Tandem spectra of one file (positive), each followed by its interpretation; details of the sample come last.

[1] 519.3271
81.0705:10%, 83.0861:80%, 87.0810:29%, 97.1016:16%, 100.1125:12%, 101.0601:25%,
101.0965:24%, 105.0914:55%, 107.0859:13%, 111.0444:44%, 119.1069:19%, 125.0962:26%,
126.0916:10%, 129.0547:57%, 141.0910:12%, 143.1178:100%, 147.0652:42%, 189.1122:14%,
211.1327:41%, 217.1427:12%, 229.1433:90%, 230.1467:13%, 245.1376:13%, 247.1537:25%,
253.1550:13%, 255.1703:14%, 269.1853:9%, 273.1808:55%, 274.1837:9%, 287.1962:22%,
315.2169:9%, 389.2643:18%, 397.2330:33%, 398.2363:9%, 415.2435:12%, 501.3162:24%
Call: Formula candidates: C25H47N2O9+ (95% of fragment height). If right, neutral C25H46N2O9, [M+H]+. Assuming C25H47N2O9+: peaks explained: 501.3162 C25H45N2O8+, 415.2435 C20H35N2O7+, 389.2643 C19H37N2O6+, 315.2169 C17H31O5+, 287.1962 C14H27N2O4+, 273.1808 C13H25N2O4+, 255.1703 C13H23N2O3+, 253.1550 C13H21N2O3+, 247.1537 C12H23O5+, 229.1433 C12H21O4+, 211.1327 C12H19O3+, 189.1122 C9H17O4+, 147.0652 C6H11O4+, 143.1178 C7H15N2O+, 141.0910 C8H13O2+, 129.0547 C6H9O3+, 126.0916 C7H12NO+, 119.1069 C6H15O2+, 111.0444 C6H7O2+, 107.0859 C8H11+, 105.0914 C5H13O2+, 101.0965 C6H13O+, 101.0601 C5H9O2+, 100.1125 C6H14N+, 97.1016 C7H13+, 87.0810 C5H11O+, 83.0861 C6H11+, 81.0705 C6H9+. Elutes at 4.3 min.

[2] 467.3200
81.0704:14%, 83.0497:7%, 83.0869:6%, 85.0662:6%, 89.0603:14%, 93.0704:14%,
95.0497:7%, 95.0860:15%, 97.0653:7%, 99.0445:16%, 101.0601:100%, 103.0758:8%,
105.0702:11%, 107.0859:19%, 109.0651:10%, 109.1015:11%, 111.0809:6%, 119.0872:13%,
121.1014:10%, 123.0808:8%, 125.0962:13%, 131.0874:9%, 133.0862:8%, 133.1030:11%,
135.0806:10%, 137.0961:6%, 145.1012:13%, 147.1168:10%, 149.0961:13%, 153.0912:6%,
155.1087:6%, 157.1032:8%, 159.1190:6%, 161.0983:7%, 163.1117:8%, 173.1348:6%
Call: Low-mass fragments fit 163.1117 C11H15O+, 149.0961 C10H13O+, 147.1168 C11H15+, 145.1012 C11H13+, 137.0961 C9H13O+, 121.1014 C9H13+, 111.0809 C7H11O+, 109.1015 C8H13+, 109.0651 C7H9O+, 107.0859 C8H11+, 105.0702 C8H9+, 103.0758 C5H11O2+, 101.0601 C5H9O2+, 99.0445 C5H7O2+, 97.0653 C6H9O+, 95.0860 C7H11+, 95.0497 C6H7O+, 93.0704 C7H9+, 89.0603 C4H9O2+, 83.0497 C5H7O+, 81.0704 C6H9+. Formula candidates: C23H47O9+ (87% of fragment height). Elutes at 4.3 min.

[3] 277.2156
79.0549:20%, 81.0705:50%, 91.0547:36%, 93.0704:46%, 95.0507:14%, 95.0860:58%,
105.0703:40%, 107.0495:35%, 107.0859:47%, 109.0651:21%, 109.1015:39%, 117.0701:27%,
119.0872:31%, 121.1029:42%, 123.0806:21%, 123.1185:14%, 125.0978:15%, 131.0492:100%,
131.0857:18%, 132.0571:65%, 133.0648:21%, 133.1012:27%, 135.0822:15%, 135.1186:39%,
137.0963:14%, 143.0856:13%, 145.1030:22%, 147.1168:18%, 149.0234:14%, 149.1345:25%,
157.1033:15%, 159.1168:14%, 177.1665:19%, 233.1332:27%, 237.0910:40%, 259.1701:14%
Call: Low-mass fragments fit 159.1168 C12H15+, 147.1168 C11H15+, 137.0963 C9H13O+, 131.0857 C10H11+, 117.0701 C9H9+, 109.1015 C8H13+, 109.0651 C7H9O+, 107.0859 C8H11+, 107.0495 C7H7O+, 105.0703 C8H9+, 95.0860 C7H11+, 93.0704 C7H9+, 91.0547 C7H7+, 81.0705 C6H9+, 79.0549 C6H7+. Commonly read as 91.0547 (benzyl or tropylium), though other structures fit. Formula candidates: C18H29O2+ (68% of fragment height). Elutes at 4.3 min.

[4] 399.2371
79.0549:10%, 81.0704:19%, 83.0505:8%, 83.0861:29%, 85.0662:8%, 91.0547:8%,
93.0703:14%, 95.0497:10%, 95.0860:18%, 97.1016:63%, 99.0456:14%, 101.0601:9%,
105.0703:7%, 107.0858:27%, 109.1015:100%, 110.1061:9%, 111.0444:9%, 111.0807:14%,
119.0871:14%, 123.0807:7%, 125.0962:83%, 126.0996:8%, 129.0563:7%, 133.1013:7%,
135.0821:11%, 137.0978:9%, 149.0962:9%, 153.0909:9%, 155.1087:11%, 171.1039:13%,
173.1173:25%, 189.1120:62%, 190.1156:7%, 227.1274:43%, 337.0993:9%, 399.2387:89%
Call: Ion C21H35O7+, likely [M+H]+ of C21H34O7; structure open. (p = 0.72). Elutes at 4.3 min.
Fragment ions: m/z 399.2387 precursor | m/z 227.1274 C12H19O4+ | m/z 189.1120 C9H17O4+ | m/z 173.1173 C9H17O3+ | m/z 153.0909 C9H13O2+ | m/z 149.0962 C10H13O+ | m/z 111.0807 C7H11O+ | m/z 111.0444 C6H7O2+ | m/z 109.1015 C8H13+ | m/z 107.0858 C8H11+ | m/z 105.0703 C8H9+ | m/z 101.0601 C5H9O2+ | m/z 97.1016 C7H13+ | m/z 95.0860 C7H11+ | m/z 95.0497 C6H7O+ | m/z 93.0703 C7H9+ | m/z 91.0547 C7H7+ | m/z 83.0861 C6H11+ | m/z 81.0704 C6H9+ | m/z 79.0549 C6H7+

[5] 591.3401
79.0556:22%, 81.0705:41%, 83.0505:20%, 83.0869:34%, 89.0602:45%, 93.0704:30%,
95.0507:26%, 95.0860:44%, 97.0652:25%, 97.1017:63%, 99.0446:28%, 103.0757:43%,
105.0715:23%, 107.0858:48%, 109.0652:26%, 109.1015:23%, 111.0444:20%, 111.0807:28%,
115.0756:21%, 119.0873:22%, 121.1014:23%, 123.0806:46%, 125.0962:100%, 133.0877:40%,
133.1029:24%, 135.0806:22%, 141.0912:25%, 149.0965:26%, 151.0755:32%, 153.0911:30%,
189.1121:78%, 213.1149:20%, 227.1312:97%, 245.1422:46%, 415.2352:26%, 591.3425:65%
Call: Low-mass fragments fit 149.0965 C10H13O+, 141.0912 C8H13O2+, 121.1014 C9H13+, 115.0756 C6H11O2+, 111.0807 C7H11O+, 111.0444 C6H7O2+, 109.1015 C8H13+, 109.0652 C7H9O+, 107.0858 C8H11+, 103.0757 C5H11O2+, 99.0446 C5H7O2+, 97.1017 C7H13+, 97.0652 C6H9O+, 95.0860 C7H11+, 93.0704 C7H9+, 89.0602 C4H9O2+, 81.0705 C6H9+. Commonly read as 89.0602 (polyethylene glycol unit), though other structures fit. Elutes at 4.3 min.

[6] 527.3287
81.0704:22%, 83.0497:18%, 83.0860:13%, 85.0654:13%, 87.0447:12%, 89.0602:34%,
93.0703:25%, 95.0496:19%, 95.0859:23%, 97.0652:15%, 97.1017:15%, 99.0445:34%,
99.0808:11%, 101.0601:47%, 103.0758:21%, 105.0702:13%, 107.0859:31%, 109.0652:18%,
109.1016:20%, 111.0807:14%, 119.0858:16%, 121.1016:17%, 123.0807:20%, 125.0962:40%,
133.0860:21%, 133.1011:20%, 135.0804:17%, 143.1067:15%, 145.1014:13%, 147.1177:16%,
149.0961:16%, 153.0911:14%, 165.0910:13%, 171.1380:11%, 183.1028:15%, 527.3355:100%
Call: Low-mass fragments fit 171.1380 C10H19O2+, 149.0961 C10H13O+, 145.1014 C11H13+, 143.1067 C8H15O2+, 121.1016 C9H13+, 119.0858 C9H11+, 111.0807 C7H11O+, 109.1016 C8H13+, 109.0652 C7H9O+, 107.0859 C8H11+, 105.0702 C8H9+, 103.0758 C5H11O2+, 101.0601 C5H9O2+, 99.0808 C6H11O+, 99.0445 C5H7O2+, 97.1017 C7H13+, 97.0652 C6H9O+, 95.0859 C7H11+, 95.0496 C6H7O+, 93.0703 C7H9+, 89.0602 C4H9O2+, 87.0447 C4H7O2+, 85.0654 C5H9O+, 83.0860 C6H11+, 83.0497 C5H7O+, 81.0704 C6H9+. Commonly read as 89.0602 (polyethylene glycol unit), though other structures fit. Elutes at 4.4 min.

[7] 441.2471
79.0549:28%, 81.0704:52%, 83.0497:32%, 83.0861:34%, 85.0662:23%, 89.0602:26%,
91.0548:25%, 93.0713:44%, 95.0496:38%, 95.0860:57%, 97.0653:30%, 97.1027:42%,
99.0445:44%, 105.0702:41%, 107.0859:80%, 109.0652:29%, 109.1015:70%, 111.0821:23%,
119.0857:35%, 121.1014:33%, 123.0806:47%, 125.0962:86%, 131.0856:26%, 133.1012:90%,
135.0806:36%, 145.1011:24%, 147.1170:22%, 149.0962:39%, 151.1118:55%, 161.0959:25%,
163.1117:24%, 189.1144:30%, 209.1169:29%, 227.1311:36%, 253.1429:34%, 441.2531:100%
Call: Low-mass fragments fit 163.1117 C11H15O+, 161.0959 C11H13O+, 151.1118 C10H15O+, 149.0962 C10H13O+, 147.1170 C11H15+, 145.1011 C11H13+, 131.0856 C10H11+, 121.1014 C9H13+, 119.0857 C9H11+, 109.1015 C8H13+, 109.0652 C7H9O+, 107.0859 C8H11+, 105.0702 C8H9+, 99.0445 C5H7O2+, 97.0653 C6H9O+, 95.0860 C7H11+, 95.0496 C6H7O+, 91.0548 C7H7+, 89.0602 C4H9O2+, 83.0861 C6H11+, 83.0497 C5H7O+, 81.0704 C6H9+, 79.0549 C6H7+. Commonly read as 91.0548 (benzyl or tropylium), 89.0602 (polyethylene glycol unit), though other structures fit. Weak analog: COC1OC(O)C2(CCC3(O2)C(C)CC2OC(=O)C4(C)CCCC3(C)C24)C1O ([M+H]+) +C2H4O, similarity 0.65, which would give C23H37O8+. Elutes at 4.4 min.

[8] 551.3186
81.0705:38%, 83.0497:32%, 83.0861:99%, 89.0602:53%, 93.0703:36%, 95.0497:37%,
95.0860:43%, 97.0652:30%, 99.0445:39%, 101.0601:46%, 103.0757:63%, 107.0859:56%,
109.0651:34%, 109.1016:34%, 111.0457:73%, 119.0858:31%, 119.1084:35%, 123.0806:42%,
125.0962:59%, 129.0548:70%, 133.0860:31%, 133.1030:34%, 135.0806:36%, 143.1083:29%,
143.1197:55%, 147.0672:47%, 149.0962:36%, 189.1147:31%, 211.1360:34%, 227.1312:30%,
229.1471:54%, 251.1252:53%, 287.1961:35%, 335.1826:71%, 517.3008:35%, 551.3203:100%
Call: Low-mass fragments fit 149.0962 C10H13O+, 147.0672 C7H7N4+, 129.0548 C6H9O3+, 119.0858 C9H11+, 109.1016 C8H13+, 109.0651 C7H9O+, 107.0859 C8H11+, 103.0757 C5H11O2+, 101.0601 C5H9O2+, 99.0445 C5H7O2+, 97.0652 C6H9O+, 95.0860 C7H11+, 95.0497 C6H7O+, 93.0703 C7H9+, 89.0602 C4H9O2+, 83.0861 C6H11+, 83.0497 C5H7O+, 81.0705 C6H9+. Commonly read as 89.0602 (polyethylene glycol unit), though other structures fit. Elutes at 4.4 min.

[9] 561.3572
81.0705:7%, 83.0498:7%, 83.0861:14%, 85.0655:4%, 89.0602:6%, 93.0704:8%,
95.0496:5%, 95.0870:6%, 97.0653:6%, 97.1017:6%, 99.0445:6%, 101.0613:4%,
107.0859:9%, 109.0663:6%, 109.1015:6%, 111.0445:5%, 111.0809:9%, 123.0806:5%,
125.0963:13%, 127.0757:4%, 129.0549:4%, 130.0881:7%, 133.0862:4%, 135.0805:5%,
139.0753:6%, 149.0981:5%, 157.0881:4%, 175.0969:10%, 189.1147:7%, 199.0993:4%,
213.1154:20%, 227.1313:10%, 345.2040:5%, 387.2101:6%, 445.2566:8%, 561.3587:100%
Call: Low-mass fragments fit 129.0549 C6H9O3+, 127.0757 C7H11O2+, 111.0809 C7H11O+, 111.0445 C6H7O2+, 109.1015 C8H13+, 107.0859 C8H11+, 99.0445 C5H7O2+, 97.1017 C7H13+, 97.0653 C6H9O+, 95.0496 C6H7O+, 93.0704 C7H9+, 89.0602 C4H9O2+, 83.0861 C6H11+, 83.0498 C5H7O+, 81.0705 C6H9+. Commonly read as 89.0602 (polyethylene glycol unit), though other structures fit. Elutes at 4.4 min.

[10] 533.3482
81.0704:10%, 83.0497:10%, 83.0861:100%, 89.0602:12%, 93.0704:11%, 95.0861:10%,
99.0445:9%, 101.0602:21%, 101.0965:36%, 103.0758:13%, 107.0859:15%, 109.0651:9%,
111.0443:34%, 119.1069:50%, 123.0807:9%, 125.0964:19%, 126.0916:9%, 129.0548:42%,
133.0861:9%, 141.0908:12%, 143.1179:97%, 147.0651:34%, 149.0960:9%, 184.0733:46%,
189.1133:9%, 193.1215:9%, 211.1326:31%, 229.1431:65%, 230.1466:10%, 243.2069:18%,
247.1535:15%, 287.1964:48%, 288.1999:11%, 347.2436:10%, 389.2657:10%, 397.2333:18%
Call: Low-mass fragments fit 149.0960 C10H13O+, 143.1179 C7H15N2O+, 141.0908 C8H13O2+, 129.0548 C6H9O3+, 126.0916 C7H12NO+, 119.1069 C6H15O2+, 111.0443 C6H7O2+, 109.0651 C7H9O+, 107.0859 C8H11+, 103.0758 C5H11O2+, 101.0965 C6H13O+, 101.0602 C5H9O2+, 99.0445 C5H7O2+, 95.0861 C7H11+, 93.0704 C7H9+, 89.0602 C4H9O2+, 83.0861 C6H11+, 83.0497 C5H7O+, 81.0704 C6H9+. Elutes at 4.4 min.

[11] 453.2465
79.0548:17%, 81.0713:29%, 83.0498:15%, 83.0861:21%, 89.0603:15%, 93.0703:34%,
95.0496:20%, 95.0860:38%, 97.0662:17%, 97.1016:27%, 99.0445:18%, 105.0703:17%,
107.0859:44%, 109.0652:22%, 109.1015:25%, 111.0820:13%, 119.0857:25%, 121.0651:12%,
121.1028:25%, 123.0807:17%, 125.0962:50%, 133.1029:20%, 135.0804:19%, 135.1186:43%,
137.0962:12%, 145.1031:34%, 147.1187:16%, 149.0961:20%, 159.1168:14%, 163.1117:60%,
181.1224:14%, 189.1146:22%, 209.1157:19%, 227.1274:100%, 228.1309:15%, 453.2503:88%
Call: Ion formula probably C24H37O8+. Another ion of the same compound would help confirm this. (p = 0.55). Elutes at 4.4 min.
Fragment ions: m/z 453.2503 precursor | m/z 227.1274 C12H19O4+ | m/z 181.1224 C11H17O2+ | m/z 163.1117 C11H15O+ | m/z 159.1168 C12H15+ | m/z 149.0961 C10H13O+ | m/z 137.0962 C9H13O+ | m/z 121.0651 C8H9O+ | m/z 119.0857 C9H11+ | m/z 109.1015 C8H13+ | m/z 109.0652 C7H9O+ | m/z 107.0859 C8H11+ | m/z 105.0703 C8H9+ | m/z 99.0445 C5H7O2+ | m/z 97.1016 C7H13+ | m/z 95.0860 C7H11+ | m/z 95.0496 C6H7O+ | m/z 93.0703 C7H9+ | m/z 89.0603 C4H9O2+ | m/z 83.0861 C6H11+ | m/z 83.0498 C5H7O+ | m/z 79.0548 C6H7+

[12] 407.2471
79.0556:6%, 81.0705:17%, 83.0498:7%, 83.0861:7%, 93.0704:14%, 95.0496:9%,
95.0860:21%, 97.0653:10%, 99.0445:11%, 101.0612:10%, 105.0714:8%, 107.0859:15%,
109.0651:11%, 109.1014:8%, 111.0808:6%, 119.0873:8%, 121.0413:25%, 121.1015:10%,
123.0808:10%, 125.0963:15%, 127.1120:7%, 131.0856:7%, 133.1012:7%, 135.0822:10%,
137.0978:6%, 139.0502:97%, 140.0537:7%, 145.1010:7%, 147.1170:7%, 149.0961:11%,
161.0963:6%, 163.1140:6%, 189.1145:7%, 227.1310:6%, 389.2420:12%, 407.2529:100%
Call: Low-mass fragments fit 149.0961 C10H13O+, 147.1170 C11H15+, 145.1010 C11H13+, 139.0502 C6H7N2O2+, 131.0856 C10H11+, 127.1120 C8H15O+, 121.1015 C9H13+, 111.0808 C7H11O+, 109.1014 C8H13+, 109.0651 C7H9O+, 107.0859 C8H11+, 99.0445 C5H7O2+, 97.0653 C6H9O+, 95.0860 C7H11+, 95.0496 C6H7O+, 93.0704 C7H9+, 83.0861 C6H11+, 83.0498 C5H7O+, 81.0705 C6H9+. Elutes at 4.4 min.

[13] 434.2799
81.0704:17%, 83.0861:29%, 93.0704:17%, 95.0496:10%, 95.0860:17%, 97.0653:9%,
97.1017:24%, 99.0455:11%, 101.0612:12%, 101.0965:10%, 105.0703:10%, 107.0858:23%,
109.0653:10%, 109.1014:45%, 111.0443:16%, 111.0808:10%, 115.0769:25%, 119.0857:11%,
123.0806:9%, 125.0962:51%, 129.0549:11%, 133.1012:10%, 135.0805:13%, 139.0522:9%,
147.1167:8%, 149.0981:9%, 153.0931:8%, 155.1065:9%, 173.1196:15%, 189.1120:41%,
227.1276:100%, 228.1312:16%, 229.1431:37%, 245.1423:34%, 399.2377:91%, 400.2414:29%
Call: Low-mass fragments fit 155.1065 C9H15O2+, 147.1167 C11H15+, 129.0549 C6H9O3+, 119.0857 C9H11+, 111.0808 C7H11O+, 111.0443 C6H7O2+, 109.1014 C8H13+, 109.0653 C7H9O+, 107.0858 C8H11+, 105.0703 C8H9+, 101.0965 C6H13O+, 97.1017 C7H13+, 97.0653 C6H9O+, 95.0860 C7H11+, 95.0496 C6H7O+, 93.0704 C7H9+, 83.0861 C6H11+, 81.0704 C6H9+. Elutes at 4.4 min.

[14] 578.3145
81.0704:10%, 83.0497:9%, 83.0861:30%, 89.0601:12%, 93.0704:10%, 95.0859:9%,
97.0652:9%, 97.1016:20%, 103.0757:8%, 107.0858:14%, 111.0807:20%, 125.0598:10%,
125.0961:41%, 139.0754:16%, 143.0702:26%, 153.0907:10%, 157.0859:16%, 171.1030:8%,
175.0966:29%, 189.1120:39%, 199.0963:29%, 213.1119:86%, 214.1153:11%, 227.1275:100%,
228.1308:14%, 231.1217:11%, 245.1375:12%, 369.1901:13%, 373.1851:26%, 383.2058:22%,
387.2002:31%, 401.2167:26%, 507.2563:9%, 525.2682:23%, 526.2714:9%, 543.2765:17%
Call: Ion formula probably C27H48NO12+. Elutes at 4.4 min.
Fragment ions: m/z 401.2167 C20H33O8+ | m/z 373.1851 C18H29O8+ | m/z 227.1275 C12H19O4+ | m/z 213.1119 C11H17O4+ | m/z 199.0963 C10H15O4+ | m/z 189.1120 C9H17O4+ | m/z 175.0966 C8H15O4+ | m/z 157.0859 C8H13O3+ | m/z 153.0907 C9H13O2+ | m/z 143.0702 C7H11O3+ | m/z 139.0754 C8H11O2+ | m/z 125.0598 C7H9O2+ | m/z 111.0807 C7H11O+ | m/z 107.0858 C8H11+ | m/z 103.0757 C5H11O2+ | m/z 97.1016 C7H13+ | m/z 97.0652 C6H9O+ | m/z 95.0859 C7H11+ | m/z 93.0704 C7H9+ | m/z 89.0601 C4H9O2+ | m/z 83.0861 C6H11+ | m/z 83.0497 C5H7O+ | m/z 81.0704 C6H9+

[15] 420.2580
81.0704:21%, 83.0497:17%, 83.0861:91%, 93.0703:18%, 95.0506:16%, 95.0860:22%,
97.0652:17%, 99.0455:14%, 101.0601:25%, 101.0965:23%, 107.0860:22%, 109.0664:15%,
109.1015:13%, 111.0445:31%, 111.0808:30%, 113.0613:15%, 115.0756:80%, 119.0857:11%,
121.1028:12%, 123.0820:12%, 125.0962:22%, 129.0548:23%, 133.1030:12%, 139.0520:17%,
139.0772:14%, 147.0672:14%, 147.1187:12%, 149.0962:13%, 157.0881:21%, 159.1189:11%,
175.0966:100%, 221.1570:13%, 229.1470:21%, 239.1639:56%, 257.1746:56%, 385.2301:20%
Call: Formula candidates: C18H39NNaO8+ (79% of fragment height); C20H38NO8+ (88% of fragment height). If right, neutral C18H39NO8, [M+Na]+. Assuming C18H39NNaO8+: main product ions: 175.0966 C8H15O4+, 149.0962 C10H13O+, 129.0548 C6H9O3+, 119.0857 C9H11+, 115.0756 C6H11O2+, 111.0808 C7H11O+, 111.0445 C6H7O2+, 109.1015 C8H13+, 107.0860 C8H11+, 101.0965 C6H13O+, 101.0601 C5H9O2+, 97.0652 C6H9O+, 95.0860 C7H11+, 93.0703 C7H9+, 83.0861 C6H11+, 83.0497 C5H7O+, 81.0704 C6H9+. Elutes at 4.4 min.

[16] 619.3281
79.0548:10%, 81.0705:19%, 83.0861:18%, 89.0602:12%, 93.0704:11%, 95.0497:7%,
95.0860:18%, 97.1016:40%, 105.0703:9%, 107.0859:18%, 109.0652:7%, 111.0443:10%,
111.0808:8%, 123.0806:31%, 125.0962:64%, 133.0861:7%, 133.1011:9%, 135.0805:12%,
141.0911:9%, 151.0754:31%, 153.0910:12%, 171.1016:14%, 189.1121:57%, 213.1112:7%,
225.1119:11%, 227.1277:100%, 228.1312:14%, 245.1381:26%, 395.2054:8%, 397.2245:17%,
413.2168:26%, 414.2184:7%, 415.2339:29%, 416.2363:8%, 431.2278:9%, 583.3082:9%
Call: Low-mass fragments fit 171.1016 C9H15O3+, 141.0911 C8H13O2+, 111.0808 C7H11O+, 111.0443 C6H7O2+, 109.0652 C7H9O+, 107.0859 C8H11+, 105.0703 C8H9+, 97.1016 C7H13+, 95.0860 C7H11+, 95.0497 C6H7O+, 93.0704 C7H9+, 89.0602 C4H9O2+, 83.0861 C6H11+, 81.0705 C6H9+, 79.0548 C6H7+. Formula candidates: C37H47O8+ (92% of fragment height). Elutes at 4.4 min.

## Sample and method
Source given for the study: environmental samples
MS platform: Q Exactive
Study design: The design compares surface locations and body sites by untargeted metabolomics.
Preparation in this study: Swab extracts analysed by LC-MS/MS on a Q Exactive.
Sample metadata: material: car surface swab
Project: MS Human habitat Group 3
Accession: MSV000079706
